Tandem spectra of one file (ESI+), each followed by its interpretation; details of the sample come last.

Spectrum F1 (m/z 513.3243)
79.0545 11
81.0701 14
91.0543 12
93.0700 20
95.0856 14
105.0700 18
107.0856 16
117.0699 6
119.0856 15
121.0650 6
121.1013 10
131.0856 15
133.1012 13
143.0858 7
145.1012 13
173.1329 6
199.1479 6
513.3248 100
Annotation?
By mass alone: 173.1329 C13H17+, 145.1012 C11H13+, 143.0858 C11H11+, 133.1012 C10H13+, 131.0856 C10H11+, 121.1013 C9H13+, 121.0650 C8H9O+, 119.0856 C9H11+, 117.0699 C9H9+, 107.0856 C8H11+, 105.0700 C8H9+, 95.0856 C7H11+, 93.0700 C7H9+, 91.0543 C7H7+, 81.0701 C6H9+, 79.0545 C6H7+. Often a marker: 91.0543 (benzyl or tropylium); isomers are possible. Retention 366 s.

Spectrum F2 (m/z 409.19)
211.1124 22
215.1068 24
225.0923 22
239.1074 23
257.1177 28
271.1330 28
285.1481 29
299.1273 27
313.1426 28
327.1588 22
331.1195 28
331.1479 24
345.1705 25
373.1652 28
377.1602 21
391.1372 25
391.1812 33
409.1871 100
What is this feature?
Likely calcium adduct ion: CaC17H36NO5Cl+. (p = 0.80). Retention 370 s.

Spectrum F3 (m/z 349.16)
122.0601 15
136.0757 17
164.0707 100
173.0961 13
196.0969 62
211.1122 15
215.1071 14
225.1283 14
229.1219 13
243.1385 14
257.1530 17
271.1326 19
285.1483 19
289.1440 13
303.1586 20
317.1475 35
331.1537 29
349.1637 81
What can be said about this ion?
Likely calcium adduct ion: CaC14H31NO4S+. (p = 0.53). Retention 370 s.

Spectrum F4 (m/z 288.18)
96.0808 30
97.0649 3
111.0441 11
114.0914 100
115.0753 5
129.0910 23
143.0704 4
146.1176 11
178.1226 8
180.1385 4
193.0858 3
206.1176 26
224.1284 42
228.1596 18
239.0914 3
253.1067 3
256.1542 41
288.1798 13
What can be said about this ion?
By mass alone: 146.1176 C7H16NO2+, 129.0910 C7H13O2+, 115.0753 C6H11O2+, 114.0914 C6H12NO+, 111.0441 C6H7O2+, 96.0808 C6H10N+. Retention 371 s.

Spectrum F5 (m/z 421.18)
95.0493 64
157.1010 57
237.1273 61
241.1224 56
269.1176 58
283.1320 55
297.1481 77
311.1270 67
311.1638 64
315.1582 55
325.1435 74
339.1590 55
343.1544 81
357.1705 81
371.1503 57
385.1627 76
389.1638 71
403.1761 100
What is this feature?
Likely calcium adduct ion: CaC17H35NO6S+. (p = 0.52). Retention 372 s.

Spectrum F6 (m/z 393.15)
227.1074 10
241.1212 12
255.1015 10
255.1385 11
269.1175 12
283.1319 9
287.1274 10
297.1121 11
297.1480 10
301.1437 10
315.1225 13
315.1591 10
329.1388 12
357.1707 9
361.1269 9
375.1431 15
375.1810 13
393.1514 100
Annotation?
Likely calcium adduct ion: CaC15H31NO6S+. (p = 0.58). Retention 372 s.

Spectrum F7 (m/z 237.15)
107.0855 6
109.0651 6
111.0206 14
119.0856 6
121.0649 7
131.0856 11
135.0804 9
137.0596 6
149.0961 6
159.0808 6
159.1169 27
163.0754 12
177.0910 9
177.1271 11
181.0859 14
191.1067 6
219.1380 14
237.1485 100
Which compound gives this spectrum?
By mass alone: 159.1169 C12H15+, 149.0961 C10H13O+, 135.0804 C9H11O+, 131.0856 C10H11+, 121.0649 C8H9O+, 119.0856 C9H11+, 109.0651 C7H9O+, 107.0855 C8H11+. Retention 374 s.

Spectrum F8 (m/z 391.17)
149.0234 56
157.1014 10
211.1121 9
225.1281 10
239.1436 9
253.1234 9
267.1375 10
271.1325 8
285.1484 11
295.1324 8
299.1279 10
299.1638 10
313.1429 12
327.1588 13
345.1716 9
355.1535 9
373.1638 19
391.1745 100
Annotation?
By mass alone: 157.1014 C12H13+. Retention 375 s.

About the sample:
Source given for the study: environmental samples
Mass spectrometer: Q Exactive
Sample metadata: material: coral reef seawater dissolved organic matter; setting: coral reef; extract: PPL solid phase extraction
Dataset: Coral Reef DOM - HRAMP
